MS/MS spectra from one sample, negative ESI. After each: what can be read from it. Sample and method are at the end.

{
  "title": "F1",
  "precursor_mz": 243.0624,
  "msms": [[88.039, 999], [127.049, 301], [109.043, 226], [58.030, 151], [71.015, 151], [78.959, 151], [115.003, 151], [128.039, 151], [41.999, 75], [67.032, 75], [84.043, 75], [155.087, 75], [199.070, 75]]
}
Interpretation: C9H11N2O6-; most likely C9H12N2O6 as [M-H]-. No structure assigned. Retention time: 6.8 min.

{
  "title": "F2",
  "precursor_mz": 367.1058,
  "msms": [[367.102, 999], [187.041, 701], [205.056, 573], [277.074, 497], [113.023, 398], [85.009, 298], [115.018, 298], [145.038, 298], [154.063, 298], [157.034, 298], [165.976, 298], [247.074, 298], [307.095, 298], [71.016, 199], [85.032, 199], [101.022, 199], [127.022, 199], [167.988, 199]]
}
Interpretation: Losses from the precursor: C6H12O6 to 187.041. No confident formula. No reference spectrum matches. Retention time: 6.6 min.

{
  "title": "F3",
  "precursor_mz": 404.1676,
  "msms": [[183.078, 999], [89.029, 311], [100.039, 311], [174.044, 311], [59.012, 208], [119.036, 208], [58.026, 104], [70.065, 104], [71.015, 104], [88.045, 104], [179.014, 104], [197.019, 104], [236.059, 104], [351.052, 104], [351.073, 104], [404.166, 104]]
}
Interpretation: Fragments with one fitting formula: 71.015 C3H3O2-, 70.065 C4H8N-. No confident formula. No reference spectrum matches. Retention time: 6.7 min.

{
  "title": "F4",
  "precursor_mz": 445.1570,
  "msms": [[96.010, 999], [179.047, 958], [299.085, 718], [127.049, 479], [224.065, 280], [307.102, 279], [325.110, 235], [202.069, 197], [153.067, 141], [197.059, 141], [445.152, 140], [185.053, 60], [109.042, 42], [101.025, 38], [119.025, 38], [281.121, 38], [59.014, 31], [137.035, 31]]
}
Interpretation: Reads as metal adduct ion. Retention time: 6.6 min.

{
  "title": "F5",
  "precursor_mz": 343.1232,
  "msms": [[87.008, 999, "C3H3O3-"], [101.029, 103], [119.040, 103], [283.269, 103], [59.012, 52], [71.012, 52], [85.027, 52], [89.024, 52, "C3H5O3-"], [100.039, 52], [101.019, 52], [113.020, 52], [116.065, 52], [129.014, 52], [153.036, 52], [154.060, 52], [156.005, 52], [161.047, 52], [181.036, 52, "C5H9O7-"]]
}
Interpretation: Tentatively maltitol, OCC(O)C(O)C(OC1OC(CO)C(O)C(O)C1O)C(O)CO or a related isomer (C12H24O11, [M-H]-). Retention time: 6.6 min.
Possible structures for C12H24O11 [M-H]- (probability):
  maltitol, OCC(O)C(O)C(OC1OC(CO)C(O)C(O)C1O)C(O)CO: 0.39
  beta-Galf-(1->3)-Man-OH, OCC(O)C(O)C(OC1OC(C(O)CO)C(O)C1O)C(O)CO: 0.04
  none of these: 0.57

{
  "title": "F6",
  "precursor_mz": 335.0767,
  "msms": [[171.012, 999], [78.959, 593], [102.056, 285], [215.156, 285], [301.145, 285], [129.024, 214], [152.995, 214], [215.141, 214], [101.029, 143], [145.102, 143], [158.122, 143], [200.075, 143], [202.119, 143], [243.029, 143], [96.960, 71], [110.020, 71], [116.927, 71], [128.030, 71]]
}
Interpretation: Best ion formula, uncertain: C9H20O11P-. This scan alone may not settle the call. Much of the strong signal is not assigned to this ion. Retention time: 6.7 min.

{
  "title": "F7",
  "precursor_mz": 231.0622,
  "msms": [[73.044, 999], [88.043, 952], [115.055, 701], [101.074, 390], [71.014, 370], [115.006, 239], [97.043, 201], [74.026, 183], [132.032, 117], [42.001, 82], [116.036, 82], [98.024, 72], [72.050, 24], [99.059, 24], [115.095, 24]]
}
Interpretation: Fragments with one fitting formula: 74.026 C2H4NO2-, 71.014 C3H3O2-. No confident formula. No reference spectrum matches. Retention time: 6.7 min.

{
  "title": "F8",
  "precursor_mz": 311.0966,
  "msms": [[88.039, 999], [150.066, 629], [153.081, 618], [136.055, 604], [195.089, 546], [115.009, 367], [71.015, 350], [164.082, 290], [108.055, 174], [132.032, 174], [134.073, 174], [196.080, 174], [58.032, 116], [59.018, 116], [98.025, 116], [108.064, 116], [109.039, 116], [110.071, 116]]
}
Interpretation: Fragments with one fitting formula: 98.025 C4H4NO2-, 71.015 C3H3O2-. No confident formula. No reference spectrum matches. Retention time: 6.7 min.

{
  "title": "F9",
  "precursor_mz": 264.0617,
  "msms": [[154.062, 999, "C6H8N3O2-"], [93.047, 514], [137.047, 342], [41.003, 171, "C2HO-"], [80.034, 171, "CH6NO3-"], [93.055, 171, "C3H9O3-"], [136.055, 171]]
}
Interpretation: [M-H]- of C9H10F3N3O3; best candidate, uncertain: O=C(CC(F)(F)F)NC(Cc1cnc[nH]1)C(=O)O. This scan alone may not settle the call. Retention time: 6.6 min.
Possible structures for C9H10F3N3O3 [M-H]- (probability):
  O=C(CC(F)(F)F)NC(Cc1cnc[nH]1)C(=O)O: 0.51
  none of these: 0.49

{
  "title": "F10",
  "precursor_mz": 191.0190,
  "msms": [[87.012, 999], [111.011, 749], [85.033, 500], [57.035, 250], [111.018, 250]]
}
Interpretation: Composition C6H7O7-; not identified further. Much of the strong signal is not assigned to this ion. Retention time: 6.7 min.

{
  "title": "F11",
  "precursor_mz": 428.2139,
  "msms": [[428.217, 999, "C18H30N5O7- precursor"], [115.052, 778, "C4H7N2O2-"], [145.063, 580], [398.202, 225, "C17H28N5O6-"], [354.211, 206], [114.058, 202], [410.206, 142, "C18H28N5O6-"], [180.117, 113], [283.140, 113, "C12H19N4O4-"], [167.080, 85], [239.139, 85, "C12H19N2O3-"], [242.149, 85, "C11H20N3O3-"], [312.203, 85], [126.016, 57], [127.051, 57, "C5H7N2O2-"], [136.052, 57, "C6H6N3O-"], [146.052, 57], [154.060, 57]]
}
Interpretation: C18H30N5O7-; most likely C18H31N5O7 as [M-H]-. No structure assigned. Retention time: 6.7 min.

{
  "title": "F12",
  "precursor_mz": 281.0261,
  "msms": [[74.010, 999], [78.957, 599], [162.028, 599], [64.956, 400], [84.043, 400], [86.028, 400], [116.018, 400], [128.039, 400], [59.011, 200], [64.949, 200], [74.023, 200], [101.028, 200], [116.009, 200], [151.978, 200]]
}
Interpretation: Best ion formula, uncertain: C8H13N2O5S2-. Retention time: 6.7 min.

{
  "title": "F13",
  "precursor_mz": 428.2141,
  "msms": [[145.058, 999], [114.054, 666], [115.053, 666], [154.060, 666], [187.043, 666], [256.111, 666], [283.139, 666, "C12H19N4O4-"], [307.077, 666], [354.211, 666], [367.094, 666], [127.057, 333], [154.067, 333, "C11H8N-"], [157.037, 333, "C4H5N4O3-"], [165.972, 333], [167.082, 333, "C8H11N2O2-"], [180.111, 333], [184.106, 333], [185.048, 333, "C9H5N4O-"]]
}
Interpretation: C18H30N5O7-; most likely C18H31N5O7 as [M-H]-. No structure assigned. This scan alone may not settle the call. Retention time: 6.6 min.

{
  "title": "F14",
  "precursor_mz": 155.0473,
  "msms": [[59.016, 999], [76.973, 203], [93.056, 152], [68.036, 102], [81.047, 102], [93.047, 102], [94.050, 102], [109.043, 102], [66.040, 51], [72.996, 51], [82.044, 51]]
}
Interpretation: Best ion formula, uncertain: C6H7N2O3-. Another ion of the same compound would help confirm this. Much of the strong signal is not assigned to this ion. The spectrum may be mixed. Retention time: 6.7 min.

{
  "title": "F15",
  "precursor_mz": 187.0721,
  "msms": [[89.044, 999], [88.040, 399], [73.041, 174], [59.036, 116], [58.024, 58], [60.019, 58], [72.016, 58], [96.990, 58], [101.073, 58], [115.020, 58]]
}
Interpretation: Composition C7H11N2O4-; not identified further. This scan alone may not settle the call. Much of the strong signal is not assigned to this ion. Retention time: 6.7 min.

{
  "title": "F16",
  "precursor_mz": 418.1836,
  "msms": [[197.092, 999, "C9H13N2O3-"], [100.043, 492], [185.051, 305], [418.181, 305, "C17H28N3O9- precursor"], [59.013, 244], [89.026, 244], [101.026, 244], [119.033, 183], [141.065, 183], [54.037, 122], [71.015, 122, "C3H3O2-"], [127.049, 122], [143.041, 122], [160.059, 122], [177.030, 122, "C8H5N2O3-"], [179.079, 122], [219.041, 122, "C10H7N2O4-"], [59.024, 61]]
}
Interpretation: C17H28N3O9-; most likely C17H29N3O9 as [M-H]-. No structure assigned. Retention time: 6.6 min.
Possible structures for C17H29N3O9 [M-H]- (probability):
  CC(=O)NC1C(OC(C)C(N)C(=O)N2CCCC2C(=O)O)OC(CO)C(O)C1O (in silico): 0.11
  CC(=O)NC1C(OC(C)C(NC(=O)C2CCCN2)C(=O)O)OC(CO)C(O)C1O (in silico): 0.07
  none of these: 0.82

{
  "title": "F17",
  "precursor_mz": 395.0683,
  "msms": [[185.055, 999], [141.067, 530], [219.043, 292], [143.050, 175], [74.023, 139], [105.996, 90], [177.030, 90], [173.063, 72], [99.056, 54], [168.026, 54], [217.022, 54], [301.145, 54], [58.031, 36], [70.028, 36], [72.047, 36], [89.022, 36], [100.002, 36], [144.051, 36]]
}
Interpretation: Tentative formulas, best first: C15H15N4O7S-, score 0.09. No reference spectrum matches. Retention time: 6.6 min.

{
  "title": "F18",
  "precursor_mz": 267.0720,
  "msms": [[87.009, 999, "C3H3O3-"], [129.022, 137], [85.034, 73], [57.038, 50], [59.015, 35]]
}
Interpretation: [M-H]- of C9H16O9; best candidate, uncertain: deamino-beta-neuraminic acid, O=C(O)C1(O)CC(O)C(O)C(C(O)C(O)CO)O1. Retention time: 6.6 min.
Possible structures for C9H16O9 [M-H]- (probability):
  deamino-beta-neuraminic acid, O=C(O)C1(O)CC(O)C(O)C(C(O)C(O)CO)O1: 0.63
  siaX, O=C(O)C(=O)CC(O)C(O)C(O)C(O)C(O)CO: 0.18
  none of these: 0.19

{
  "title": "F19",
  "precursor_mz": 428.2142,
  "msms": [[354.214, 999, "C16H28N5O4-"], [145.062, 967, "C5H9N2O3-"], [115.054, 834, "C9H7-"], [197.098, 519, "C14H13O-"], [180.115, 415, "C9H14N3O-"], [242.149, 415], [114.057, 312, "C5H8NO2-"], [126.023, 312], [239.152, 312], [312.193, 312, "C15H26N3O4-"], [312.208, 312], [398.205, 312, "C17H28N5O6-"], [87.009, 208, "C3H3O3-"], [100.036, 208], [114.068, 208, "C4H8N3O-"], [154.063, 208], [180.126, 208, "C8H14N5-"], [224.139, 208, "C11H18N3O2-"]]
}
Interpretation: C18H30N5O7-; most likely C18H31N5O7 as [M-H]-. No structure assigned. This scan alone may not settle the call. Retention time: 6.6 min.

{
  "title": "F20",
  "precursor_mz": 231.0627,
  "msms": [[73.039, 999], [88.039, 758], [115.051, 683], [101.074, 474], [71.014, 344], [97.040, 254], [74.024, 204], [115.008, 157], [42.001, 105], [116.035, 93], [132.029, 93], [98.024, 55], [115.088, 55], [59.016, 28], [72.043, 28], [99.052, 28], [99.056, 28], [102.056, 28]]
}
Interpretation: Composition C8H11N2O6-; not identified further. Retention time: 6.7 min.

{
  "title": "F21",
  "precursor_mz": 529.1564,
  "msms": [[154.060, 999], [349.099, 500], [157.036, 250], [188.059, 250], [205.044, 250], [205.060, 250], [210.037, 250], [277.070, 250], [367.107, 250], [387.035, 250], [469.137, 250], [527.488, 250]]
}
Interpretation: Losses from the precursor: C2H4O2 to 469.137, C6H10O5 to 367.107. No confident formula. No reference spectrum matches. Retention time: 6.6 min.

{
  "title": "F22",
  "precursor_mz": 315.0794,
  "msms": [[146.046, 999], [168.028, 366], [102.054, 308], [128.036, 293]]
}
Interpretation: Tentative formulas, best first: C8H19N4O5S2-, score 0.11. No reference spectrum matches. Retention time: 6.7 min.

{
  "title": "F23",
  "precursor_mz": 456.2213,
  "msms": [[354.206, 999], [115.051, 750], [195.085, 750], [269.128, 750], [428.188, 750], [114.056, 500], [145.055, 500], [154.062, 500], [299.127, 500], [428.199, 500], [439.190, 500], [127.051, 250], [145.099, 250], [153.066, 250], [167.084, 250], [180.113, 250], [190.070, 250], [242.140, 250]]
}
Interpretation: Losses from the precursor: C2H4 to 428.188. Fragments with one fitting formula: 114.056 C5H8NO2-. No confident formula. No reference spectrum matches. Retention time: 6.6 min.

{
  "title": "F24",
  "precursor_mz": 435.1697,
  "msms": [[214.083, 999, "C8H12N3O4-"], [196.068, 206], [100.038, 170], [119.036, 136], [170.096, 136], [231.062, 102, "C8H11N2O6-"], [89.021, 68], [101.070, 68], [115.047, 68], [59.012, 34], [71.014, 34], [82.029, 34], [83.014, 34], [89.037, 34], [96.006, 34], [101.022, 34], [111.054, 34], [113.038, 34]]
}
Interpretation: C16H27N4O10-; most likely C16H28N4O10 as [M-H]-. No structure assigned. This scan alone may not settle the call. Retention time: 6.7 min.

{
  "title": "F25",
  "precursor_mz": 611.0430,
  "msms": [[611.041, 999, "C18H21N4O16P2- precursor"], [111.021, 351], [305.022, 281], [499.029, 211, "C13H17N4O13P2-"], [211.000, 141], [287.002, 141], [529.171, 141], [78.959, 70, "O3P-"], [87.008, 70, "C3H3O3-"], [197.092, 70, "C9H13N2O3-"], [272.961, 70], [366.967, 70], [384.964, 70], [431.033, 70], [498.997, 70], [568.033, 70, "C17H20N3O15P2-"]]
}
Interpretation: [M-H]- of C18H22N4O16P2; best candidate, uncertain: O=c1ccn(C2OC3COP(=O)(O)OC4C(COP(=O)(O)OC3C2O)OC(n2ccc(=O)[nH]c2=O)C4O)c(=O)[nH]1. Retention time: 6.6 min.
Possible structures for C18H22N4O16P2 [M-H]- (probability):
  O=c1ccn(C2OC3COP(=O)(O)OC4C(COP(=O)(O)OC3C2O)OC(n2ccc(=O)[nH]c2=O)C4O)c(=O)[nH]1: 0.66
  none of these: 0.34

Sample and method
Organism: Homo sapiens
Mass spectrometer: ABI Sciex 6600 TripleTOF
Study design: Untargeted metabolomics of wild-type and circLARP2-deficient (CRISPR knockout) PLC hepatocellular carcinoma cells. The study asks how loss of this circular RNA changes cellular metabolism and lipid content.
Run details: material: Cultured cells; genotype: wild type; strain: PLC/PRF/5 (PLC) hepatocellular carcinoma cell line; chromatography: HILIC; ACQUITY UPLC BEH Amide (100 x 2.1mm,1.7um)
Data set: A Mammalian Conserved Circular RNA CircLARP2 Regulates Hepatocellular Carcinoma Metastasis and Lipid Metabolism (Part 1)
